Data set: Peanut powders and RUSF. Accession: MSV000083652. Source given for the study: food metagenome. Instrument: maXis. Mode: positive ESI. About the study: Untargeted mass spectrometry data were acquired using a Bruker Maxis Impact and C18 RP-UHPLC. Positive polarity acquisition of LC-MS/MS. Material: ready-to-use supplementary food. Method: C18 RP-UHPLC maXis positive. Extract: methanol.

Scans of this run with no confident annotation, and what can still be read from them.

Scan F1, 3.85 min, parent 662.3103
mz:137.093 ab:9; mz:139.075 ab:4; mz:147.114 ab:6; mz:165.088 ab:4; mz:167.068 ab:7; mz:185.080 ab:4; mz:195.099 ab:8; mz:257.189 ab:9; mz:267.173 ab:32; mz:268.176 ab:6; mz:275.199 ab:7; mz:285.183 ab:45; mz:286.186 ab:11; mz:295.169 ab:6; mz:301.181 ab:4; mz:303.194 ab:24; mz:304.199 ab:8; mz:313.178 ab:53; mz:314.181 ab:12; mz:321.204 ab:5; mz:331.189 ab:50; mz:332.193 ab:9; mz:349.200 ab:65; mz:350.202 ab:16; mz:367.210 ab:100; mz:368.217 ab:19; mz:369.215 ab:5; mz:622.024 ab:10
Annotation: Candidate ion formulas, none certain: C41H44NO7+ (score 0.14, explains 93%).

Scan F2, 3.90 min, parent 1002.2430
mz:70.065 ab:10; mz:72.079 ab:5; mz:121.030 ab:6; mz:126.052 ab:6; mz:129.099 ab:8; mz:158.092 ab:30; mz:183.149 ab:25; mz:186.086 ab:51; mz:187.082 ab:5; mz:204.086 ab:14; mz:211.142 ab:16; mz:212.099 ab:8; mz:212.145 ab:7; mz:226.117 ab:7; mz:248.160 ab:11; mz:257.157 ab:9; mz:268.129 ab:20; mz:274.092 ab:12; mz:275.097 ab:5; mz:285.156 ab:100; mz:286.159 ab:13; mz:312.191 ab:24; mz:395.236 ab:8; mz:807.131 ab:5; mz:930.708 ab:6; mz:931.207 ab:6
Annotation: Small ions: 72.079 C4H10N+, 70.065 C4H8N+.

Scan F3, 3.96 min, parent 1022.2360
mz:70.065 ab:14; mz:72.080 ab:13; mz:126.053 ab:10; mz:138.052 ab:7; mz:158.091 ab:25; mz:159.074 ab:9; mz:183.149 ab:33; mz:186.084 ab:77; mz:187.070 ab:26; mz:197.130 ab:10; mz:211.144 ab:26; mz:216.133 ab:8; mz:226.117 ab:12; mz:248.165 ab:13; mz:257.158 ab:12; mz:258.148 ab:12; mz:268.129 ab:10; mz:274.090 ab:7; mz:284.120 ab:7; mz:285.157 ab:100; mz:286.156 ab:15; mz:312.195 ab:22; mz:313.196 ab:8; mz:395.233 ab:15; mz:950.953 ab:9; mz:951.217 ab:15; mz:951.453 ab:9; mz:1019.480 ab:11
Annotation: Small ions: 72.080 C4H10N+, 70.065 C4H8N+.

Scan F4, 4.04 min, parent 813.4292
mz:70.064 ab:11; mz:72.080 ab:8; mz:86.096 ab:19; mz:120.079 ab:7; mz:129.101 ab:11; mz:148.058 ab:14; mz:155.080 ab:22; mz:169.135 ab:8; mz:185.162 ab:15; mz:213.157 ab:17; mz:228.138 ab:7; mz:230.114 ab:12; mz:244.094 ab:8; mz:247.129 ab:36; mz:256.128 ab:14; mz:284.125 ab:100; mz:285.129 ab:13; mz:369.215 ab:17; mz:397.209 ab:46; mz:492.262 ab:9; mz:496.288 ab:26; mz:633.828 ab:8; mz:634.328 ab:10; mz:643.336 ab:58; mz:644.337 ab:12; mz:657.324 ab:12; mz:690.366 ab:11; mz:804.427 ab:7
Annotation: Small ions: 86.096 C5H12N+, 72.080 C4H10N+, 70.064 C4H8N+. Commonly read as 86.096 (leucine or isoleucine immonium), though other structures fit.

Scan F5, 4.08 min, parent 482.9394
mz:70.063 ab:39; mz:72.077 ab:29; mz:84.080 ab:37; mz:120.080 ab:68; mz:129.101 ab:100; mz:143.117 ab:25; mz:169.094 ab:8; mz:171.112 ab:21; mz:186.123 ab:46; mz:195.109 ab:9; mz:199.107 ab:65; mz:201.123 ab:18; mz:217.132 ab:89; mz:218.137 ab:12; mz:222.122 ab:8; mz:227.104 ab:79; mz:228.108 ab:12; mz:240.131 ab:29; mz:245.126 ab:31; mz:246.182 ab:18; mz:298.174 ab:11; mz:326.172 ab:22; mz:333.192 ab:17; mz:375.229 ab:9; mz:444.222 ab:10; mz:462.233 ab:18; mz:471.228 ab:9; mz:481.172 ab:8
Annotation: Small ions: 120.080 C8H10N+, 84.080 C5H10N+, 70.063 C4H8N+. Commonly read as 120.080 (phenylalanine immonium), 84.080 (lysine or pipecolate immonium), 70.063 (proline immonium), though other structures fit.

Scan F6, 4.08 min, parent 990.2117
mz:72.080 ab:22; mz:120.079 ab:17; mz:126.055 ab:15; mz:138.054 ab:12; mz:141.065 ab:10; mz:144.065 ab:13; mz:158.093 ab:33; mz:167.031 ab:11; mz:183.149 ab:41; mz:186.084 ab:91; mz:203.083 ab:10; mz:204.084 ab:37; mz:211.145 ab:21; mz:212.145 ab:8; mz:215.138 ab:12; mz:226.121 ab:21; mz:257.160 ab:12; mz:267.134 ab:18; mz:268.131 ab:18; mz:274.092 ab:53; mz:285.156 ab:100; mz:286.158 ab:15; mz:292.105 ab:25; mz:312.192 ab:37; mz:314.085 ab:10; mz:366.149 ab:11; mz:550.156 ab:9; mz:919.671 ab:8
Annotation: Small ions: 126.055 C6H8NO2+, 72.080 C4H10N+.

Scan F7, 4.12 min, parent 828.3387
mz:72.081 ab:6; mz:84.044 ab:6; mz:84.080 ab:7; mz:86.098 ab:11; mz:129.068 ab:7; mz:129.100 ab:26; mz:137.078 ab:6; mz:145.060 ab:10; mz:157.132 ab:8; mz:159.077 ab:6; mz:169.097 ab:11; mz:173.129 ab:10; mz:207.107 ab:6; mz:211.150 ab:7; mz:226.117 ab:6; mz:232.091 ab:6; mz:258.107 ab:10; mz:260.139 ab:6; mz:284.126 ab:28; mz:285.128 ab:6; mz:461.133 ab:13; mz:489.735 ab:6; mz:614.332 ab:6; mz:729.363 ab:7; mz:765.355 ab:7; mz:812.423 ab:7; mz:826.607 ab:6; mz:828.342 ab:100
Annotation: Small ions: 84.080 C5H10N+, 84.044 C4H6NO+, 72.081 C4H10N+. Commonly read as 84.080 (lysine or pipecolate immonium), 84.044 (glutamate or glutamine fragment), though other structures fit.

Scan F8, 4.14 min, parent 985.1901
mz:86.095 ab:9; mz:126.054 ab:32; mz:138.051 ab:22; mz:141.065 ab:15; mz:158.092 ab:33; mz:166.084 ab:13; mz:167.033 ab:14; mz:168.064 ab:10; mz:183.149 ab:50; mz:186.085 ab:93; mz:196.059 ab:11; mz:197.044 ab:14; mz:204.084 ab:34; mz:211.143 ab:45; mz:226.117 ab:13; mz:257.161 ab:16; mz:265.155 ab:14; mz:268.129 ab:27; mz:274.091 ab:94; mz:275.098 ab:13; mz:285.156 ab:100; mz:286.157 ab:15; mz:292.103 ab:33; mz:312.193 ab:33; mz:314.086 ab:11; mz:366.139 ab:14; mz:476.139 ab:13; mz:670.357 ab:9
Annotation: Small ions: 86.095 C5H12N+.

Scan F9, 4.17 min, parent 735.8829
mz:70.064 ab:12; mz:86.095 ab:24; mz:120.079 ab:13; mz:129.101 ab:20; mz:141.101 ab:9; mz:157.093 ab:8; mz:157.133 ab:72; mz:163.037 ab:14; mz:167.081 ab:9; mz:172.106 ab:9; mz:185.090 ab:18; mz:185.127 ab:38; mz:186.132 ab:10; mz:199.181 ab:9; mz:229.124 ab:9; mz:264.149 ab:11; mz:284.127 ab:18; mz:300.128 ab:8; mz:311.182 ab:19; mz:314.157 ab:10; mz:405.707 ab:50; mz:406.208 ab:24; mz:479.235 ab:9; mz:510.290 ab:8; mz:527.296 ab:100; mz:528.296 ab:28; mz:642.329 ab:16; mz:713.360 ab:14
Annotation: Small ions: 86.095 C5H12N+, 70.064 C4H8N+. Commonly read as 86.095 (leucine or isoleucine immonium), though other structures fit.

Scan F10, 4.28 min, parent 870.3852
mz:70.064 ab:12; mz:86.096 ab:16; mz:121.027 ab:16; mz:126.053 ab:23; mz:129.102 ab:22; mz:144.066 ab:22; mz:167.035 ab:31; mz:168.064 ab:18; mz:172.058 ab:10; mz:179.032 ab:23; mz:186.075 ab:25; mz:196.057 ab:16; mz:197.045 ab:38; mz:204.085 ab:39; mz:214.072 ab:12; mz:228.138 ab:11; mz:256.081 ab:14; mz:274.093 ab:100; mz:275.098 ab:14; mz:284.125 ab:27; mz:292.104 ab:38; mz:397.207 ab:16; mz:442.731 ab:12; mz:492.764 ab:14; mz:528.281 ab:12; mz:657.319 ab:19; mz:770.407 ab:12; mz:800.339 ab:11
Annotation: Small ions: 86.096 C5H12N+, 70.064 C4H8N+. Commonly read as 86.096 (leucine or isoleucine immonium), though other structures fit.

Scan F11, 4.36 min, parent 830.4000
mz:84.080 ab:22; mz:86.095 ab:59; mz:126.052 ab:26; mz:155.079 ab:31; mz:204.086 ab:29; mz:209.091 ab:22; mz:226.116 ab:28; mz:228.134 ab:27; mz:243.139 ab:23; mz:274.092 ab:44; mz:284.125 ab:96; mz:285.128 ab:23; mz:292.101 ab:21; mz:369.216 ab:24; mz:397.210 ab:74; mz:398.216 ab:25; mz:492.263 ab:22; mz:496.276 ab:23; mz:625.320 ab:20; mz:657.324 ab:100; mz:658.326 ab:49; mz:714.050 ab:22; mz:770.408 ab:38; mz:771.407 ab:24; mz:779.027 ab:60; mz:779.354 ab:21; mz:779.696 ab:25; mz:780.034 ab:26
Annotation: Small ions: 86.095 C5H12N+, 84.080 C5H10N+. Commonly read as 86.095 (leucine or isoleucine immonium), 84.080 (lysine or pipecolate immonium), though other structures fit.

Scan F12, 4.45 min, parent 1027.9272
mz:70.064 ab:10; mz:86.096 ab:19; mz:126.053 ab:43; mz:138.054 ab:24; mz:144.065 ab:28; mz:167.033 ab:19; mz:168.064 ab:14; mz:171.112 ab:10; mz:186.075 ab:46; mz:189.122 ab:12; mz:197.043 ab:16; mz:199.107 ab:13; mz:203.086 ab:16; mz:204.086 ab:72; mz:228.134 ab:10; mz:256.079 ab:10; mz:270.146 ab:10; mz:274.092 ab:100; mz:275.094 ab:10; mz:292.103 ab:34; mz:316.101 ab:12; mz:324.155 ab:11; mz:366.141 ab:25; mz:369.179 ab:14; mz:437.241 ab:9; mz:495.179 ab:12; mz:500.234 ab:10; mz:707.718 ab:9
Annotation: Small ions: 86.096 C5H12N+, 70.064 C4H8N+. Commonly read as 86.096 (leucine or isoleucine immonium), though other structures fit.

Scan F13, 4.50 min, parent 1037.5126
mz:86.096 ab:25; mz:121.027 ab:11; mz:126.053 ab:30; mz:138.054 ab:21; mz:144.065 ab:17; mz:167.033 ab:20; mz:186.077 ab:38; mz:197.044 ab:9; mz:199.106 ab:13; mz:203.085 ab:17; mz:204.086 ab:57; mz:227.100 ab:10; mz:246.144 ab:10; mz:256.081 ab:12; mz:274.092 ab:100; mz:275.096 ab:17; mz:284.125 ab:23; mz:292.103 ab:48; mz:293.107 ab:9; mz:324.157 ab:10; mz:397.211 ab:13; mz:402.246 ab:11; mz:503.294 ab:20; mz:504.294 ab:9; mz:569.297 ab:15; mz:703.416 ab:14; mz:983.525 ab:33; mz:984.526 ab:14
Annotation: Small ions: 86.096 C5H12N+. Commonly read as 86.096 (leucine or isoleucine immonium), though other structures fit.

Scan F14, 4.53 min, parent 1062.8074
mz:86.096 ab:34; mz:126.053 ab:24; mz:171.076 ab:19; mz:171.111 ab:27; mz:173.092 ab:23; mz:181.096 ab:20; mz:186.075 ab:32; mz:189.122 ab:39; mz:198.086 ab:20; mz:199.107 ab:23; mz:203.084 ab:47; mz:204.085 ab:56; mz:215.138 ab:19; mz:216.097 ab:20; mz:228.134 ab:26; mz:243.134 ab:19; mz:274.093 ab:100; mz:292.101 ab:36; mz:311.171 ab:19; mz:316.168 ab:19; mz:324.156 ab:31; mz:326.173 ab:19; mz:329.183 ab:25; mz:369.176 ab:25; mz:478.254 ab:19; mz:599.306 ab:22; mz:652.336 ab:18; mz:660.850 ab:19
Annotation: Small ions: 86.096 C5H12N+. Commonly read as 86.096 (leucine or isoleucine immonium), though other structures fit.

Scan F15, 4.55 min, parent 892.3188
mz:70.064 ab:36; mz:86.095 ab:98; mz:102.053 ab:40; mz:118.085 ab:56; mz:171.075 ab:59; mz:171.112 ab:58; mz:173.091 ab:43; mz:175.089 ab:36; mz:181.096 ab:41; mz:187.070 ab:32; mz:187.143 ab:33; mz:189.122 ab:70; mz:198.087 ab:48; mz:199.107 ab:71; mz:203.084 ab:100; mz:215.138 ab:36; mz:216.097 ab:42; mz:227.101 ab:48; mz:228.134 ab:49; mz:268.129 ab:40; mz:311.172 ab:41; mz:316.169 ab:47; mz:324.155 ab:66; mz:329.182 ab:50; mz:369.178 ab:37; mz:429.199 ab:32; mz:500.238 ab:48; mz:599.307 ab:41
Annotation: Small ions: 118.085 C5H12NO2+, 102.053 C4H8NO2+, 86.095 C5H12N+, 70.064 C4H8N+. Commonly read as 86.095 (leucine or isoleucine immonium), 70.064 (proline immonium), though other structures fit.

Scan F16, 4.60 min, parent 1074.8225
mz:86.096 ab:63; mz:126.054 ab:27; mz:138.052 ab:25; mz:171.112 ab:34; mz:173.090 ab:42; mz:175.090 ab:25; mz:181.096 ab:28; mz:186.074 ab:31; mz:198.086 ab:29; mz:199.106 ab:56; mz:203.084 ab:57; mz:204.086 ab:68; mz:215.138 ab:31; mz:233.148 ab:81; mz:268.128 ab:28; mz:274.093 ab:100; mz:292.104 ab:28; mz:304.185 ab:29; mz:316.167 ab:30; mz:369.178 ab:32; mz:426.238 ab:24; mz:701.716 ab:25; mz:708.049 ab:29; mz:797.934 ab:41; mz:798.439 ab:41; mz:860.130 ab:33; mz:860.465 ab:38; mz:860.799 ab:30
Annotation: Small ions: 86.096 C5H12N+. Commonly read as 86.096 (leucine or isoleucine immonium), though other structures fit.

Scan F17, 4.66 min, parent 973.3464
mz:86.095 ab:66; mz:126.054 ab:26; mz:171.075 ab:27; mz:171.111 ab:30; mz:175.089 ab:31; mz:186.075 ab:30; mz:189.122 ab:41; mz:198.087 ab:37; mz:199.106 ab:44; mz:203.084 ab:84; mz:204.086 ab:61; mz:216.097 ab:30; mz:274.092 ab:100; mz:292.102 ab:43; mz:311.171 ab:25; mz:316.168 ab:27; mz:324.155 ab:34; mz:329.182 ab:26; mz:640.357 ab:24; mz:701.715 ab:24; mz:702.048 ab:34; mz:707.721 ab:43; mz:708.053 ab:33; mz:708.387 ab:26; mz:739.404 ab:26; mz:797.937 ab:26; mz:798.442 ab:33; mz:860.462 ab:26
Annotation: Small ions: 86.095 C5H12N+. Commonly read as 86.095 (leucine or isoleucine immonium), though other structures fit.

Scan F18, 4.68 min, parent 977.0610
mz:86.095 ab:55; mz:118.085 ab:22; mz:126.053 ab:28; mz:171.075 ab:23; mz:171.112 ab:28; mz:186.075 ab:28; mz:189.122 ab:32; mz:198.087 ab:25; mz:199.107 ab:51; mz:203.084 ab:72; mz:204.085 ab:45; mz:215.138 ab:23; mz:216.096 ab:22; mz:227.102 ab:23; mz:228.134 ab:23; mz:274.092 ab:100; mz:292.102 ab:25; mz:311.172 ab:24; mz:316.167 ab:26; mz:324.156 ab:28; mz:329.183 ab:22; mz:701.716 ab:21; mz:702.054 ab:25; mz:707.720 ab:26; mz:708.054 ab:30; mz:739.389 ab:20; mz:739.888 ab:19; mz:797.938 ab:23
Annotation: Small ions: 118.085 C5H12NO2+, 86.095 C5H12N+. Commonly read as 86.095 (leucine or isoleucine immonium), though other structures fit.

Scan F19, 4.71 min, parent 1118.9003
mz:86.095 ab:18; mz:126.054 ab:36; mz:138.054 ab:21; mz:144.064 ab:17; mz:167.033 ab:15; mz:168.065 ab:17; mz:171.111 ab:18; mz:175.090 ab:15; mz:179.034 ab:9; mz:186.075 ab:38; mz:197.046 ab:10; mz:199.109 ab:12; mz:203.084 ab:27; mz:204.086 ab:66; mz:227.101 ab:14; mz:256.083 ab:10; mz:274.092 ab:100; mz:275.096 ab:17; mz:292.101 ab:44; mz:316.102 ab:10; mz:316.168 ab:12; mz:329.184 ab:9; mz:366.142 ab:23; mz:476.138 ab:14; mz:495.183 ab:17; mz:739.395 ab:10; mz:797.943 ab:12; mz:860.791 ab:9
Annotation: Small ions: 86.095 C5H12N+. Commonly read as 86.095 (leucine or isoleucine immonium), though other structures fit.
